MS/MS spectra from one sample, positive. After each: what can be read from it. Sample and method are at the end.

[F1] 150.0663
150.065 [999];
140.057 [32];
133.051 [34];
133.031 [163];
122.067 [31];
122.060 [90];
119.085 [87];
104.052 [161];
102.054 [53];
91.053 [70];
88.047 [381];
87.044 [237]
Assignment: By mass alone: 122.060 C7H8NO+, 91.053 C7H7+, 87.044 C4H7O2+. Formula: undetermined. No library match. Retention 0.8 min.

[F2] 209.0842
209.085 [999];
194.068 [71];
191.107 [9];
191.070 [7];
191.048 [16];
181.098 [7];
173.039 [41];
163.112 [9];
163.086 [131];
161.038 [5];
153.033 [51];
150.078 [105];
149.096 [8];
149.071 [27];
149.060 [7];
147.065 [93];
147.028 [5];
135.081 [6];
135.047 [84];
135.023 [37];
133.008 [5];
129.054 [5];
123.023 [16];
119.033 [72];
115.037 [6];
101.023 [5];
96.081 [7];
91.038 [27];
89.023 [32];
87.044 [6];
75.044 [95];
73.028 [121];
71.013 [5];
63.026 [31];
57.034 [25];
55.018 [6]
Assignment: Precursor loses C6H10O4 to 63.026. By mass alone: 147.065 C6H11O4+, 119.033 C4H7O4+, 96.081 C6H10N+, 91.038 C3H7O3+, 89.023 C3H5O3+, 75.044 C3H7O2+, 73.028 C3H5O2+, 57.034 C3H5O+. Formula: undetermined. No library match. Retention 0.6 min.

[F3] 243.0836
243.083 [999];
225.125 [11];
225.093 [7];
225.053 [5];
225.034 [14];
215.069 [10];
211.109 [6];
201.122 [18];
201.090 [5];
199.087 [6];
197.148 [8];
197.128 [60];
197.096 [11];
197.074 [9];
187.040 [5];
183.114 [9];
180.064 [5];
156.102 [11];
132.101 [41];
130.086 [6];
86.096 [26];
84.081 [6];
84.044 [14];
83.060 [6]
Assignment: By mass alone: 84.081 C5H10N+, 84.044 C4H6NO+, 83.060 C4H7N2+. Formula: undetermined. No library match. Retention 1.4 min.

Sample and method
Source given for the study: environmental samples
Instrument: LTQ Orbitrap Elite
Study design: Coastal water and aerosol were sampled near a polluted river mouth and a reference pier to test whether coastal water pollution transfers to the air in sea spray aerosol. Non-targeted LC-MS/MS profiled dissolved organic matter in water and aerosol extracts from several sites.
Site: Border Field
Latitude and longitude as deposited: 32.54 N, 117.13 W
Extract: PPL solid-phase extraction
Setting: surf zone
Method: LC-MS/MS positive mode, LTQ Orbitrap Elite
Material: seawater or river water
Dataset: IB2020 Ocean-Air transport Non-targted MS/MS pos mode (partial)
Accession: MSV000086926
